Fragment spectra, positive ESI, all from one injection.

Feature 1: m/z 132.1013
41.0394: 13 <C3H5+ (loss of C3H9NO2)>
43.0548: 51 <C3H7+ (loss of C3H7NO2)>
44.0502: 100 <C2H6N+ (loss of C4H8O2)>
58.0655: 17 <C3H8N+ (loss of C3H6O2)>
62.9295: 16
69.0697: 24 <C5H9+ (loss of CH5NO2)>
86.0961: 76 <C5H12N+ (loss of CH2O2)>
105.0701: 13
115.0539: 18
117.0572: 49
Call: [M+H]+ of C6H13NO2; probably Leucine, CC(C)CC(N)C(=O)O or a near isomer. Likely class: Carboxylic acids and derivatives. (p = 0.78). RT = 1179 s.
Structure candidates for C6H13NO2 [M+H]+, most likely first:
Leucine, CC(C)CC(N)C(=O)O (78%)
not listed (22%)

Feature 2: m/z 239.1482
45.0343: 100 <C2H5O+ (loss of C8H18O5)>
89.0593: 16 <C4H9O2+ (*CCOCCO)>
90.0476: 4
153.0507: 6
Call: Likely pentaethylene glycol, OCCOCCOCCOCCOCCO (C10H22O6, [M+H]+). Likely class: Organooxygen compounds. (p = 0.75). RT = 1182 s.
Structure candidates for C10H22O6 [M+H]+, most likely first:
pentaethylene glycol, OCCOCCOCCOCCOCCO (75%)
not listed (25%)

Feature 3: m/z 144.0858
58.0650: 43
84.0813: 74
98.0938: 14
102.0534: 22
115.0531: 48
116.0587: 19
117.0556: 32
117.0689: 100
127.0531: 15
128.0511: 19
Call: By mass alone: 84.0813 C5H10N+, 58.0650 C3H8N+. Often a marker: 84.0813 (lysine or pipecolate immonium); isomers are possible. RT = 1188 s

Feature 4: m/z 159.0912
103.0514: 3
115.0539: 47 <C9H7+ (loss of CH4N2)>
117.0577: 29 <C8H7N+•>
130.0652: 48 <C9H8N+ (loss of CH3N)>
132.0802: 100 <C9H10N+ (loss of HCN)>
140.0478: 5
142.0652: 43 <C10H8N+ (loss of NH3)>
143.0743: 5
157.0753: 5
159.0914: 52 <C10H11N2+ precursor>
Call: Ion C10H11N2+, likely [M+H]+ of C10H10N2; structure open. (p = 0.80). RT = 1194 s.
Structure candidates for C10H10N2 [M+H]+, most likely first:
1,2,3,4-tetrahydropyrrolo[2,3-b]indole, c1ccc2c3c([nH]c2c1)NCC3 (15%)
not listed (85%)

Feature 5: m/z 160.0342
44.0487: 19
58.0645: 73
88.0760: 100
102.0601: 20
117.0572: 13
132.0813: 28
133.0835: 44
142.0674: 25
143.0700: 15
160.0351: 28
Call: Not annotated. RT = 1199 s

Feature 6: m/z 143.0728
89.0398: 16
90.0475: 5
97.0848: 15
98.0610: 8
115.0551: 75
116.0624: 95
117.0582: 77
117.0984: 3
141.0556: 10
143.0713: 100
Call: Losses from the precursor: HCN to 116.0624. By mass alone: 115.0551 C9H7+. RT = 1201 s

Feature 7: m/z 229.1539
58.0660: 5 <C3H8N+ (loss of C8H13NO3)>
60.0815: 23 <C3H10N+ (loss of C8H11NO3)>
68.0494: 3 <C4H6N+ (loss of C7H15NO3)>
70.0651: 42 <C4H8N+ (loss of C7H13NO3)>
124.0756: 5 <C7H10NO+ (loss of C4H11NO2)>
142.0863: 49 <C7H12NO2+ (loss of C4H9NO)>
229.1543: 100 <C11H21N2O3+ precursor>
Call: [M]+ of C11H21N2O3; best candidate, uncertain: Tmap, CC(C(=O)N1CCCC1C(=O)[O-])[N+](C)(C)C. Likely class: Carboxylic acids and derivatives. (p = 0.70). RT = 1202 s.
Structure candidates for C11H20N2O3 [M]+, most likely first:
Tmap, CC(C(=O)N1CCCC1C(=O)[O-])[N+](C)(C)C (70%)
not listed (30%)

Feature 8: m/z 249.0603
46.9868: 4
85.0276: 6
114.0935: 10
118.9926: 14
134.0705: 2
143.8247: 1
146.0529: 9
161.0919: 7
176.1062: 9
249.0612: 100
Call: By mass alone: 134.0705 C7H8N3+, 85.0276 C4H5O2+. RT = 1203 s

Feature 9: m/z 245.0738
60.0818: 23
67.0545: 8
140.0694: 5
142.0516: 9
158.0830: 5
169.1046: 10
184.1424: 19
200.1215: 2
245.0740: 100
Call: By mass alone: 67.0545 C5H7+, 60.0818 C3H10N+. RT = 1208 s

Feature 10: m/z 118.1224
44.0503: 15 <C2H6N+ (loss of C4H10O)>
45.0331: 7 <C2H5O+ (loss of C4H11N)>
55.0549: 30 <C4H7+ (loss of C2H9NO)>
58.0655: 51 <C3H8N+ (loss of C3H8O)>
59.0734: 100
70.0652: 6 <C4H8N+ (loss of C2H8O)>
72.0808: 23 <C4H10N+ (loss of C2H6O)>
74.0964: 6 <C4H12N+ (loss of C2H4O)>
91.0546: 59
100.1122: 4
Call: Likely N,N-Diethylethanolamine, CCN(CC)CCO (C6H15NO, [M+H]+). Likely class: Organonitrogen compounds. (p = 0.76). RT = 1212 s.
Structure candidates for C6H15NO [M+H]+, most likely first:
N,N-Diethylethanolamine, CCN(CC)CCO (76%)
not listed (24%)

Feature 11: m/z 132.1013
41.0383: 9 <C3H5+ (loss of C3H9NO2)>
43.0547: 13 <C3H7+ (loss of C3H7NO2)>
44.0496: 34 <C2H6N+ (loss of C4H8O2)>
62.9289: 19
69.0700: 26 <C5H9+ (loss of CH5NO2)>
86.0964: 100 <C5H12N+ (loss of CH2O2)>
105.0423: 8
105.0691: 14
115.0536: 26
117.0561: 83
Call: [M+H]+ of C6H13NO2; probably Leucine, CC(C)CC(N)C(=O)O or a near isomer. Likely class: Carboxylic acids and derivatives. (p = 0.78). RT = 1215 s.
Structure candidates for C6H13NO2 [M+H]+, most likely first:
Leucine, CC(C)CC(N)C(=O)O (78%)
not listed (22%)

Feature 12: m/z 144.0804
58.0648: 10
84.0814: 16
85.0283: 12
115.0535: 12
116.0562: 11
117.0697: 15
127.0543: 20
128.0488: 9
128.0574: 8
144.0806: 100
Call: Ion formula C10H10N+; adduct and structure open. RT = 1222 s

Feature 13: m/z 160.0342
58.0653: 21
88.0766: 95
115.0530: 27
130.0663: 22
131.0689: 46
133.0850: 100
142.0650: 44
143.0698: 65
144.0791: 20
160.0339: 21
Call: No annotation. RT = 1234 s

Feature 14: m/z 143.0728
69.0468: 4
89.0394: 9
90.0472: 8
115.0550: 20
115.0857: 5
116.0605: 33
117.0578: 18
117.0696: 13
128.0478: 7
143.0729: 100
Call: By mass alone: 115.0550 C9H7+, 89.0394 C7H5+. RT = 1235 s

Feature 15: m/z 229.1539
43.0192: 1
58.0657: 10 <C3H8N+ (loss of C8H13NO3)>
60.0810: 7 <C3H10N+ (loss of C8H11NO3)>
68.0511: 2
70.0656: 45 <C4H8N+ (loss of C7H13NO3)>
114.0562: 3
114.0921: 2 <C6H12NO+ (loss of C5H9NO2)>
124.0760: 2 <C7H10NO+ (loss of C4H11NO2)>
142.0857: 40 <C7H12NO2+ (loss of C4H9NO)>
229.1540: 100 <C11H21N2O3+ precursor>
Call: [M]+ of C11H21N2O3; best candidate, uncertain: Tmap, CC(C(=O)N1CCCC1C(=O)[O-])[N+](C)(C)C. Likely class: Carboxylic acids and derivatives. (p = 0.69). RT = 1235 s.
Structure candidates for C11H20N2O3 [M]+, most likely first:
Tmap, CC(C(=O)N1CCCC1C(=O)[O-])[N+](C)(C)C (69%)
not listed (31%)

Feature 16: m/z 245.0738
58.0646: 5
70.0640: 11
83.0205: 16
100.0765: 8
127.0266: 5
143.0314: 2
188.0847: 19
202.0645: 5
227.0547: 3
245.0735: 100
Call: Ion formula probably C7H14N2NaO6+. This scan alone may not settle the call. RT = 1247 s

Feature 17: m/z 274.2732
43.0547: 9 <C3H7+>
70.0666: 7
88.0741: 5
89.0808: 4
106.0858: 27 <C4H12NO2+ (loss of C12H24)>
155.0839: 8
183.0444: 5
217.0991: 4
256.2639: 21 <C16H34NO+ (loss of H2O)>
274.2729: 100 <C16H36NO2+ precursor>
Call: [M+H]+ of C16H35NO2; a weak lead is Lauryldiethanolamine, CCCCCCCCCCCCN(CCO)CCO or something close to it. (p = 0.60). RT = 1247 s.
Structure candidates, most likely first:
Lauryldiethanolamine, CCCCCCCCCCCCN(CCO)CCO as [M+H]+ (39%)
Palmitic acid, CCCCCCCCCCCCCCCC(=O)O as [M+NH4]+ (4%)
not listed (57%)

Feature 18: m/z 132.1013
41.0395: 52 <C3H5+ (loss of C3H9NO2)>
44.0502: 100 <C2H6N+ (loss of C4H8O2)>
58.0644: 20 <C3H8N+ (loss of C3H6O2)>
62.9296: 33
69.0705: 76 <C5H9+ (loss of CH5NO2)>
77.0390: 15
86.0073: 20
86.0964: 63 <C5H12N+ (loss of CH2O2)>
105.0706: 32
117.0582: 59
Call: [M+H]+ of C6H13NO2; probably Leucine, CC(C)CC(N)C(=O)O or a near isomer. Likely class: Carboxylic acids and derivatives. (p = 0.75). RT = 1251 s.
Structure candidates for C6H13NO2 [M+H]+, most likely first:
Leucine, CC(C)CC(N)C(=O)O (75%)
not listed (25%)

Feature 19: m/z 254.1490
43.0159: 13
95.0587: 22
95.0855: 14 <C7H11+ (loss of C5H9N3O3)>
110.0710: 100 <C5H8N3+ (loss of C7H12O3)>
112.0863: 12 <C5H10N3+ (loss of C7H10O3)>
146.0948: 28
156.0744: 43
208.1447: 74 <C11H18N3O+ (loss of CH2O2)>
210.1541: 10
254.1502: 83 <C12H20N3O3+ precursor>
Call: [M+H]+ of C12H19N3O3; probably 2-(hexanoylamino)-3-(1H-imidazol-5-yl)propanoic acid, CCCCCC(=O)NC(Cc1cnc[nH]1)C(=O)O or a near isomer. Likely class: Carboxylic acids and derivatives. (p = 0.75). RT = 1251 s

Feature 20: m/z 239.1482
45.0335: 100 <C2H5O+ (loss of C8H18O5)>
68.0476: 11
89.0600: 76 <C4H9O2+ (loss of C6H14O4)>
133.0843: 8
148.1110: 8
194.1267: 7
Call: [M+H]+ of C10H22O6; probably pentaethylene glycol, OCCOCCOCCOCCOCCO or a near isomer. Likely class: Organooxygen compounds. (p = 0.79). RT = 1253 s.
Structure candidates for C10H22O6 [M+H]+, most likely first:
pentaethylene glycol, OCCOCCOCCOCCOCCO (38%)
not listed (62%)

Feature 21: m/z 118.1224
44.0505: 42
45.0344: 19 <C2H5O+ (loss of C4H11N)>
55.0543: 28 <C4H7+ (loss of C2H9NO)>
58.0654: 73 <C3H8N+ (loss of C3H8O)>
59.0734: 100
70.0646: 9 <C4H8N+ (loss of C2H8O)>
72.0808: 38 <C4H10N+ (loss of C2H6O)>
91.0532: 14
100.1116: 22 <C6H14N+ (loss of H2O)>
118.1216: 15 <C6H16NO+ precursor>
Call: Likely N,N-Diethylethanolamine, CCN(CC)CCO (C6H15NO, [M+H]+). Likely class: Organonitrogen compounds. (p = 0.79). RT = 1255 s.
Structure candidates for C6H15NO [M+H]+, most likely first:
N,N-Diethylethanolamine, CCN(CC)CCO (79%)
not listed (21%)

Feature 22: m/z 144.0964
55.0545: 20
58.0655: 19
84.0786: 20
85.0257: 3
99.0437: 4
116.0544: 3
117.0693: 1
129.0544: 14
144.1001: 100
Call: Not annotated. RT = 1255 s

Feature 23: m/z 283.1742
43.0188: 4 <C2H3O+>
45.0341: 100 <C2H5O+>
89.0598: 33 <C4H9O2+ (loss of C8H18O5)>
99.0802: 4
107.0858: 15 <C8H11+ (loss of C4H16O7)>
177.0878: 11
267.9887: 5
Call: [M+H]+ of C12H26O7; best candidate, uncertain: Hexaethylene glycol, OCCOCCOCCOCCOCCOCCO. Likely class: Organooxygen compounds. (p = 0.68). RT = 1266 s.
Structure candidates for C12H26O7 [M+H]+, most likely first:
Hexaethylene glycol, OCCOCCOCCOCCOCCOCCO (68%)
not listed (32%)

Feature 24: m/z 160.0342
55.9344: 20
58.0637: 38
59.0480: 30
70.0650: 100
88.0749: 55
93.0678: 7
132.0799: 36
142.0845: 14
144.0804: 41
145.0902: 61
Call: Unknown. RT = 1267 s

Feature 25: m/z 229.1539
58.0655: 13 <C3H8N+ (loss of C8H13NO3)>
60.0810: 11 <C3H10N+ protonated trimethylamine>
70.0652: 42 <C4H8N+ pyrrolinium (proline/pyrrolidine immonium)>
114.0536: 3
124.0759: 4 <C7H10NO+ (loss of C4H11NO2)>
142.0858: 48 <C7H12NO2+ (loss of C4H9NO)>
229.1537: 100 <C11H21N2O3+ precursor>
Call: Likely Tmap, CC(C(=O)N1CCCC1C(=O)[O-])[N+](C)(C)C (C11H21N2O3, [M]+). Likely class: Carboxylic acids and derivatives. (p = 0.70). RT = 1268 s.
Structure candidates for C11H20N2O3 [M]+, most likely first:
Tmap, CC(C(=O)N1CCCC1C(=O)[O-])[N+](C)(C)C (70%)
not listed (30%)

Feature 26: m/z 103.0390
43.0186: 100 <C2H3O+ (loss of C2H4O2)>
57.0340: 20 <C3H5O+ (loss of CH2O2)>
58.0659: 11
59.0688: 19
60.0705: 13
77.0388: 37
Call: [M+H]+ of C4H6O3; best candidate, uncertain: Acetoacetic acid, CC(=O)CC(=O)O. (p = 0.62). RT = 1273 s.
Structure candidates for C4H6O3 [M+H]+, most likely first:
Acetoacetic acid, CC(=O)CC(=O)O (62%)
not listed (38%)

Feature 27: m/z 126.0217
44.0496: 100 <C2H6N+ (loss of H2O3S)>
55.0544: 25
55.0738: 3
85.0465: 4
109.0041: 4
Call: Likely Taurine, NCCS(=O)(=O)O (C2H7NO3S, [M+H]+). (p = 0.70). RT = 1275 s.
Structure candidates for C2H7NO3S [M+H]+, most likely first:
Taurine, NCCS(=O)(=O)O (70%)
1-hydroxyethanesulfonamide, CC(O)S(N)(=O)=O (6%)
NCC=S(=O)(O)O (3%)
not listed (21%)

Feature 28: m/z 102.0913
42.0357: 5
58.0657: 100 <C3H8N+ (loss of C2H4O)>
59.0740: 42
102.0908: 11 <C5H12NO+ precursor>
Call: [M]+ of C5H12NO; probably Glycine betaine aldehyde, C[N+](C)(C)CC=O or a near isomer. (p = 0.84). RT = 1278 s.
Structure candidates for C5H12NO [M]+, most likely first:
Glycine betaine aldehyde, C[N+](C)(C)CC=O (47%)
not listed (53%)

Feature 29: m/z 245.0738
59.0720: 2
116.0691: 5
119.0838: 5
125.0322: 27 <C3H6N2NaO2+ (loss of C4H8O4)>
140.0702: 9
143.0318: 4 <C4H8NaO4+ (loss of C3H6N2O2)>
216.9586: 7
228.0471: 12 <C7H11NNaO6+ (loss of NH3)>
228.2307: 1
245.0735: 100 <C7H14N2NaO6+ precursor>
Call: Ion formula probably C7H14N2NaO6+. (p = 0.81). RT = 1279 s.
Structure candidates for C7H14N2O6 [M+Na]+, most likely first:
Antibiotic SF 1933, NC(=O)NC(C=O)C(O)C(O)C(O)CO (42%)
not listed (58%)

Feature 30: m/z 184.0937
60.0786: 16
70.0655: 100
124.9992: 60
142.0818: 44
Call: Ion formula C7H15NNaO3+; adduct and structure open. Another ion of the same compound would help confirm this. RT = 1285 s

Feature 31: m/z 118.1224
44.0507: 27
45.0339: 10 <C2H5O+ (loss of C4H11N)>
55.0543: 14 <C4H7+ (loss of C2H9NO)>
58.0656: 77 <C3H8N+ (loss of C3H8O)>
59.0733: 100
72.0809: 70 <C4H10N+ (loss of C2H6O)>
74.0964: 8 <C4H12N+ (loss of C2H4O)>
86.0965: 7 <C5H12N+ (loss of CH4O)>
100.1116: 17 <C6H14N+ (loss of H2O)>
118.1232: 12 <C6H16NO+ precursor>
Call: Likely N,N-Diethylethanolamine, CCN(CC)CCO (C6H15NO, [M+H]+). Likely class: Organonitrogen compounds. (p = 0.80). RT = 1290 s.
Structure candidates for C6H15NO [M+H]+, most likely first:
N,N-Diethylethanolamine, CCN(CC)CCO (80%)
not listed (20%)

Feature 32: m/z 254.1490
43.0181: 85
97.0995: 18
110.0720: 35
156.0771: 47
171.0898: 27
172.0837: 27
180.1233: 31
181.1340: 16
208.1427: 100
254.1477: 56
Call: Losses from the precursor: CH2O2 to 208.1427. By mass alone: 43.0181 C2H3O+. RT = 1294 s

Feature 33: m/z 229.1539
58.0653: 3 <C3H8N+ (loss of C8H13NO3)>
59.0722: 2
60.0812: 15 <C3H10N+ protonated trimethylamine>
70.0652: 39 <C4H8N+ pyrrolinium (proline/pyrrolidine immonium)>
96.0811: 2
114.0550: 7 <C5H8NO2+ (loss of C6H13NO)>
124.0743: 4
142.0857: 49 <C7H12NO2+ (loss of C4H9NO)>
229.1535: 100 <C11H21N2O3+ precursor>
Call: Likely Tmap, CC(C(=O)N1CCCC1C(=O)[O-])[N+](C)(C)C (C11H21N2O3, [M]+). Likely class: Carboxylic acids and derivatives. (p = 0.71). RT = 1301 s.
Structure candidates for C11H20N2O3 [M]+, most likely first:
Tmap, CC(C(=O)N1CCCC1C(=O)[O-])[N+](C)(C)C (71%)
not listed (29%)

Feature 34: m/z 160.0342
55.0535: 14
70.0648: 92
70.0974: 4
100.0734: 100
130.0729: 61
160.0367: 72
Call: No confident match or formula. RT = 1303 s

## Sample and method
Species: Homo sapiens
Acquired on: 6545 Q-TOF LC/MS
This injection: dose: 20 uL injection
Project: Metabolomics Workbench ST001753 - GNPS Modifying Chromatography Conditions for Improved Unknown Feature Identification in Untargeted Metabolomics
